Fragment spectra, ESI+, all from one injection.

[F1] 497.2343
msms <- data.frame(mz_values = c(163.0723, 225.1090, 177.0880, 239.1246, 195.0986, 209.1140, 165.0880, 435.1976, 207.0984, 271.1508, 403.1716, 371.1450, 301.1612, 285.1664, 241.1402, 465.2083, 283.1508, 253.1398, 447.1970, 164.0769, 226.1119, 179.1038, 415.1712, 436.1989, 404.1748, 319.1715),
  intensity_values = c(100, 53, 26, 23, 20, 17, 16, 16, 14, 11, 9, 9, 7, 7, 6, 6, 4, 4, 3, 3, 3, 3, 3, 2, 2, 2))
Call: No formula scored well. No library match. Retention time: 256 s.

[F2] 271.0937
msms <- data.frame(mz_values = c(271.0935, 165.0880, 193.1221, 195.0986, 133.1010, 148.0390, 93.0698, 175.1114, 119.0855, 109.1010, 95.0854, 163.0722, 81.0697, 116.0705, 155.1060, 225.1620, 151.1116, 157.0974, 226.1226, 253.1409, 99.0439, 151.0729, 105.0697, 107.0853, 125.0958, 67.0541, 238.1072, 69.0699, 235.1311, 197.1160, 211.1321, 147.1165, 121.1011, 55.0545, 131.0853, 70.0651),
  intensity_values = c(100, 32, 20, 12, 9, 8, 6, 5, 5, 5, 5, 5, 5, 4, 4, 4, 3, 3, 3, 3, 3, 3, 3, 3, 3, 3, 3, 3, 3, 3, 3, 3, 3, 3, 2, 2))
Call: Best ion formula, uncertain: C14H16NaO4+. This ion alone may not settle the call. Retention time: 254 s.

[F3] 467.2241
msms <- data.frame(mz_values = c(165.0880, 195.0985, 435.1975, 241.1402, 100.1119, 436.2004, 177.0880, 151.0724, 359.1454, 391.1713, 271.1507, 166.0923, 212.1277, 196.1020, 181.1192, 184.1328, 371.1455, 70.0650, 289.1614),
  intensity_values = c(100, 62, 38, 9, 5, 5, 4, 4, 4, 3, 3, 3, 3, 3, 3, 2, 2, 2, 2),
  label = c("C8H14NaO2+", "C9H16NaO3+", "C21H32NaO8+ (loss of CH4O)", "C11H22NaO4+", NA, NA, NA, NA, NA, NA, NA, NA, NA, NA, NA, NA, NA, NA, NA))
Call: C22H36NaO9+; most likely C22H36O9 as [M+Na]+. No structure assigned. A better scan would help confirm this. Estimated probability 0.87. Retention time: 252 s.

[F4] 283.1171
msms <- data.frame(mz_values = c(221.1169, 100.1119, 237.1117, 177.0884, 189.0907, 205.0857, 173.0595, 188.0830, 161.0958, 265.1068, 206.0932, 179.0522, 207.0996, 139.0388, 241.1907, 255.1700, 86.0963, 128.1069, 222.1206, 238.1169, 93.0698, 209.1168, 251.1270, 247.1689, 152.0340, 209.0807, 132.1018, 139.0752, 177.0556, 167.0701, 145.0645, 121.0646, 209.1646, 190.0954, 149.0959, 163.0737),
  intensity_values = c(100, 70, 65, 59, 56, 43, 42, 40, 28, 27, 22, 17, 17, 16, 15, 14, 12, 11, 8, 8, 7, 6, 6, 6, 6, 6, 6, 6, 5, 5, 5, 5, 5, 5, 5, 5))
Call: Precursor loses H2O to 265.1068, CH2O2 to 237.1117. By mass alone: 167.0701 C9H11O3+, 139.0752 C8H11O2+, 139.0388 C7H7O3+, 132.1018 C6H14NO2+, 128.1069 C7H14NO+, 121.0646 C8H9O+, 100.1119 C6H14N+, 93.0698 C7H9+, 86.0963 C5H12N+. No formula scored well. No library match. Retention time: 250 s.

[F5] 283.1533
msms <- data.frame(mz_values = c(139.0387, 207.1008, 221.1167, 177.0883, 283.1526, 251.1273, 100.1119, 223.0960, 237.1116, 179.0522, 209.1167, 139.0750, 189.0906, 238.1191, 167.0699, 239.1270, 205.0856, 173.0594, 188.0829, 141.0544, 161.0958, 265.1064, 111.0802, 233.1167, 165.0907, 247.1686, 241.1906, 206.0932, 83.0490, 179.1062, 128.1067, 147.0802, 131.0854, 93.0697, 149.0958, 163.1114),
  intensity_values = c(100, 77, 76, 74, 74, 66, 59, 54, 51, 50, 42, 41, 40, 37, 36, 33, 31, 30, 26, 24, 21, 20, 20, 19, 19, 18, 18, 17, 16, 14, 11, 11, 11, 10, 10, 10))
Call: Probably not a sample metabolite as such: calcium adduct ion, CaC9H27N2O5+. Estimated probability 0.60. Retention time: 252 s.

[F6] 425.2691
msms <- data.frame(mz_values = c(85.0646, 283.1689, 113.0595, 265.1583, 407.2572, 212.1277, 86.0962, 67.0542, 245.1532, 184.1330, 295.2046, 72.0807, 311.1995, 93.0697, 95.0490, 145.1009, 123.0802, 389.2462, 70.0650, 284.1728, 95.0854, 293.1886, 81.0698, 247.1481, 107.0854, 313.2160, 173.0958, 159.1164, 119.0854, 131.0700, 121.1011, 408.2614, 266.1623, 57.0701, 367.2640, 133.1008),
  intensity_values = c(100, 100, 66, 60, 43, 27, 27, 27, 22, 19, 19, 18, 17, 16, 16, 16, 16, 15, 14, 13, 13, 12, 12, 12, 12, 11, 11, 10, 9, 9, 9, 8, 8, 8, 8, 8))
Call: By mass alone: 159.1164 C12H15+, 145.1009 C11H13+, 133.1008 C10H13+, 131.0700 C6H11O3+, 123.0802 C8H11O+, 121.1011 C9H13+, 119.0854 C9H11+, 113.0595 C6H9O2+, 107.0854 C8H11+, 95.0854 C7H11+, 95.0490 C6H7O+, 93.0697 C7H9+, 86.0962 C5H12N+, 85.0646 C5H9O+, 81.0698 C6H9+, 72.0807 C4H10N+, 70.0650 C4H8N+, 67.0542 C5H7+, 57.0701 C4H9+. Often a marker: 86.0962 (leucine or isoleucine immonium); isomers are possible. No formula scored well. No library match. Retention time: 255 s.

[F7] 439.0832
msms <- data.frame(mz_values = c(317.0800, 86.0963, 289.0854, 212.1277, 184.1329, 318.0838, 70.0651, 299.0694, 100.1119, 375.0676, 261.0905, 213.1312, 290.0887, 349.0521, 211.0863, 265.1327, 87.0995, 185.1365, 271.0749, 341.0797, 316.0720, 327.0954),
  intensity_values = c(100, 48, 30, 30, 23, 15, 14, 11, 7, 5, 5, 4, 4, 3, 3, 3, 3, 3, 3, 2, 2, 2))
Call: By mass alone: 100.1119 C6H14N+, 86.0963 C5H12N+, 70.0651 C4H8N+. Often a marker: 86.0963 (leucine or isoleucine immonium); isomers are possible. Formula candidates: C15H23N2O9S2+, score 0.47. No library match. Retention time: 258 s.

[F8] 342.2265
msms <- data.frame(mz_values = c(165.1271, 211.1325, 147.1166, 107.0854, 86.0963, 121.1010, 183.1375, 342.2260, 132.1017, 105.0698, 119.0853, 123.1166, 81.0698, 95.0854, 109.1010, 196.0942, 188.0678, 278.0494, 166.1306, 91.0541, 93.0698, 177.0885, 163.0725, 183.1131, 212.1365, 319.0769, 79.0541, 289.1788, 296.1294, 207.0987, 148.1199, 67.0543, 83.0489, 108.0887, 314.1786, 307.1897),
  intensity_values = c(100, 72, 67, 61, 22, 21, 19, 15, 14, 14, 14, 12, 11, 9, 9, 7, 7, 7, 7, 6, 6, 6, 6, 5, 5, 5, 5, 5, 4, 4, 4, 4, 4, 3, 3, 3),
  label = c("C11H17O+", "C12H19O3+", "C11H15+", "C8H11+", "C5H12N+", "C9H13+", "C11H19O2+", "precursor", "C6H14NO2+", "C8H9+", "C9H11+", "C9H15+", "C6H9+", "C7H11+", "C8H13+", NA, NA, NA, NA, "C7H7+", "C7H9+", NA, NA, NA, NA, NA, "C6H7+", "C18H25O3+ (loss of 2 H2O + NH3)", NA, NA, NA, NA, NA, NA, NA, NA))
Call: C18H32NO5+; most likely C18H31NO5 as [M+H]+. No structure assigned. Estimated probability 0.88. Retention time: 253 s.

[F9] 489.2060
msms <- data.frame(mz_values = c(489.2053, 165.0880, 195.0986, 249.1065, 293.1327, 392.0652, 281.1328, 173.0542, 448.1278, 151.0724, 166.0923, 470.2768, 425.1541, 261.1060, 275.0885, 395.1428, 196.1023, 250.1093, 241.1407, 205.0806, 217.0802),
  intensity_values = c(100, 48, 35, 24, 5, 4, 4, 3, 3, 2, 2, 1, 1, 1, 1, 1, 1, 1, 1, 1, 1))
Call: No formula scored well. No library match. Retention time: 254 s.

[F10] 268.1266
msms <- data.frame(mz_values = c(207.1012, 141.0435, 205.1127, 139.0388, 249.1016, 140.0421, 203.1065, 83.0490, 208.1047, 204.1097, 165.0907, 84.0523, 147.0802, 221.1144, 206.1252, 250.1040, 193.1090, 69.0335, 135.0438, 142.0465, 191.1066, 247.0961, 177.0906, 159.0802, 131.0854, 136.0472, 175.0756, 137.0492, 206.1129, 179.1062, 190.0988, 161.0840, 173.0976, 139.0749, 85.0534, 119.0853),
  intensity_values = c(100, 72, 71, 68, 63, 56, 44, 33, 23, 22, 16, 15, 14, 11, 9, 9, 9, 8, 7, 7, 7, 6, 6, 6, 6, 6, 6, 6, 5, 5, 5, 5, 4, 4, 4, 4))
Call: By mass alone: 83.0490 C5H7O+, 69.0335 C4H5O+. No formula scored well. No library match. Retention time: 257 s.

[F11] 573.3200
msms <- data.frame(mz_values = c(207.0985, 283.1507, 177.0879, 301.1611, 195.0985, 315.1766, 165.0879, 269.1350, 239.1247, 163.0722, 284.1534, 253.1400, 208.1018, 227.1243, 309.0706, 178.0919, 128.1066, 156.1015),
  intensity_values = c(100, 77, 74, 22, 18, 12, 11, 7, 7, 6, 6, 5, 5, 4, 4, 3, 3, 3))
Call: Best ion formula, uncertain: C36H45O6+. This ion alone may not settle the call. Some main peaks are unassigned, so the spectrum may be mixed. Retention time: 252 s.

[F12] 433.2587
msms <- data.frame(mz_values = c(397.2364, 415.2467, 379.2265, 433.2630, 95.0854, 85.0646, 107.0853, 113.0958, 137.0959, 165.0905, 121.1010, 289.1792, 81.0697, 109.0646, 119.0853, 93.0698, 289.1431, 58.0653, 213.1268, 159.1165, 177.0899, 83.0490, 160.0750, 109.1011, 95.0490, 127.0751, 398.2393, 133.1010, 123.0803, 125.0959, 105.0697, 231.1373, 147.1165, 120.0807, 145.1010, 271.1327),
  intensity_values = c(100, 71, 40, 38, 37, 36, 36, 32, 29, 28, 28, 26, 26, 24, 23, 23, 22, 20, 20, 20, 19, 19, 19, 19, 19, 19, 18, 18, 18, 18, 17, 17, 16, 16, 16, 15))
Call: Precursor loses 3 H2O to 379.2265. By mass alone: 159.1165 C12H15+, 147.1165 C11H15+, 145.1010 C11H13+, 137.0959 C9H13O+, 133.1010 C10H13+, 127.0751 C7H11O2+, 125.0959 C8H13O+, 123.0803 C8H11O+, 121.1010 C9H13+, 120.0807 C8H10N+, 119.0853 C9H11+, 113.0958 C7H13O+, 109.1011 C8H13+, 109.0646 C7H9O+, 107.0853 C8H11+, 105.0697 C8H9+, 95.0854 C7H11+, 95.0490 C6H7O+, 93.0698 C7H9+, 85.0646 C5H9O+, 83.0490 C5H7O+, 81.0697 C6H9+, 58.0653 C3H8N+. Often a marker: 120.0807 (phenylalanine immonium); isomers are possible. No formula scored well. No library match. Retention time: 252 s.

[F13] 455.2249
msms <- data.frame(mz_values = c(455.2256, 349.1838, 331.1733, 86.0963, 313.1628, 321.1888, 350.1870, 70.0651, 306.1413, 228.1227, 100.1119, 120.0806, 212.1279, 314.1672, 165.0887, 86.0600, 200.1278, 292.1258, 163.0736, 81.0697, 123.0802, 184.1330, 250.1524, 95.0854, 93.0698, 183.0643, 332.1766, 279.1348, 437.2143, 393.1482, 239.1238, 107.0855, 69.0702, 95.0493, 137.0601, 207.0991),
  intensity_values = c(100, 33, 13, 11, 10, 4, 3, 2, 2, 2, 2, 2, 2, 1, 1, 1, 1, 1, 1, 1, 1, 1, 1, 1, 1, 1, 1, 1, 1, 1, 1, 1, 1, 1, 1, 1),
  label = c("precursor", "C15H26N4NaO4+", "C15H24N4NaO3+", "C5H12N+", "C15H22N4NaO2+", "C14H26N4NaO3+", NA, "C4H8N+", "C13H21N3NaO4+", "C11H18NO4+", "C6H14N+", "C8H10N+", "C11H18NO3+", NA, "C8H14NaO2+", NA, NA, NA, NA, NA, NA, NA, NA, NA, NA, NA, NA, NA, NA, NA, NA, NA, NA, NA, NA, NA))
Call: C22H32N4NaO5+; most likely C22H32N4O5 as [M+Na]+. No structure assigned. A better scan would help confirm this. Estimated probability 0.77. Retention time: 249 s.
Structure candidates for C22H32N4O5 [M+Na]+, most likely first: CC(C)CC1NC(=O)C(C)N(C)C(=O)CNC(=O)C(C(O)c2ccccc2)N(C)C1=O: 37%; other: 63%

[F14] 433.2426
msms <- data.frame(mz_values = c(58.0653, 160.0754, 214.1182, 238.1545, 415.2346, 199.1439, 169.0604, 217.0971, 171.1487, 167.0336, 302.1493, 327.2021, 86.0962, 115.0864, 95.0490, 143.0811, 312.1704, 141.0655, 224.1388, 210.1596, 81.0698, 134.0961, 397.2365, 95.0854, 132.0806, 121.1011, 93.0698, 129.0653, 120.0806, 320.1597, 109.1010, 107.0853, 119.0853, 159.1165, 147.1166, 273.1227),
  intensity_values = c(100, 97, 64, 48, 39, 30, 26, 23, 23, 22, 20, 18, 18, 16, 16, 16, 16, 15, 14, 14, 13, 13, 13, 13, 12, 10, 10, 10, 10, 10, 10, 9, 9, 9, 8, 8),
  label = c("C3H8N+", "C10H10NO+", "C9H16N3O3+", "C12H20N3O2+", "C22H31N4O4+ (loss of H2O)", "C10H19N2O2+", "C7H9N2O3+", "C12H13N2O2+", "C9H19N2O+", "C8H7O4+", "C16H20N3O3+", "C15H27N4O4+", "C5H12N+", "C5H11N2O+", "C6H7O+", "C6H11N2O2+", "C18H22N3O2+", "C6H9N2O2+", "C11H18N3O2+", "C11H20N3O+", "C6H9+", "C9H12N+", NA, "C7H11+", "C9H10N+", "C9H13+", "C7H9+", "C5H9N2O2+", "C8H10N+", "C16H22N3O4+", "C8H13+", "C8H11+", "C9H11+", "C12H15+", "C11H15+", "C15H17N2O3+"))
Call: C22H33N4O5+; most likely C22H32N4O5 as [M+H]+. No structure assigned. Class: Carboxylic acids and derivatives. A better scan would help confirm this. Estimated probability 0.85. Retention time: 249 s.
Structure candidates for C22H32N4O5 [M+H]+, most likely first: CC(C)CC1NC(=O)C(C)N(C)C(=O)CNC(=O)C(C(O)c2ccccc2)N(C)C1=O: 34%; CC(C)CC1NC(=O)CNC(=O)C(C)N(C)C(=O)C(C(O)c2ccccc2)N(C)C1=O: 4%; other: 62%

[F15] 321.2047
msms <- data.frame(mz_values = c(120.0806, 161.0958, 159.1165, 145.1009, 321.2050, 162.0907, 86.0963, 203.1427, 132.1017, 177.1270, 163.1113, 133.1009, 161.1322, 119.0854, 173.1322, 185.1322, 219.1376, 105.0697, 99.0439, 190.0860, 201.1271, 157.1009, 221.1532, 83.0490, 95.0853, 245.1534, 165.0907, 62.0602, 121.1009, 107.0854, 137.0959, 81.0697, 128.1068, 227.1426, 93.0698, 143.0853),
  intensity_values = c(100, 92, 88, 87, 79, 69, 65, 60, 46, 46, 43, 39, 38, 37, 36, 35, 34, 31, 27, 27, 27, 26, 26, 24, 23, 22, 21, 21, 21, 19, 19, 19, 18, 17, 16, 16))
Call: By mass alone: 173.1322 C13H17+, 163.1113 C11H15O+, 161.1322 C12H17+, 159.1165 C12H15+, 157.1009 C12H13+, 145.1009 C11H13+, 143.0853 C11H11+, 137.0959 C9H13O+, 133.1009 C10H13+, 132.1017 C6H14NO2+, 128.1068 C7H14NO+, 121.1009 C9H13+, 120.0806 C8H10N+, 119.0854 C9H11+, 107.0854 C8H11+, 105.0697 C8H9+, 99.0439 C5H7O2+, 95.0853 C7H11+, 93.0698 C7H9+, 86.0963 C5H12N+, 83.0490 C5H7O+, 81.0697 C6H9+, 62.0602 C2H8NO+. Often a marker: 120.0806 (phenylalanine immonium), 86.0963 (leucine or isoleucine immonium); isomers are possible. No formula scored well. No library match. Retention time: 257 s.

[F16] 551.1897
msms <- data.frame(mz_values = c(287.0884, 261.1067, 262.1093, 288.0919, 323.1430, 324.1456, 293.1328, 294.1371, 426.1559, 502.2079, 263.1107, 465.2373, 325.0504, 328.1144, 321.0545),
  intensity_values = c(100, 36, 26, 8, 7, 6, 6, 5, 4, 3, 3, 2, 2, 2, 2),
  label = c("C14H16NaO5+", NA, NA, NA, NA, NA, "C23H17+", NA, NA, NA, NA, NA, NA, NA, NA))
Call: Best ion formula, uncertain: C28H32NaO10+. This ion alone may not settle the call. Estimated probability 0.87. Retention time: 256 s.

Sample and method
Source: Alternaria
Instrument: Q Exactive
Sample: time: 3 weeks; material: fungal culture extract; method: C18 reverse phase, positive ESI, Q Exactive; extract: ethyl acetate
Data set: Chemical and Genetic Fungal Diversity
Repository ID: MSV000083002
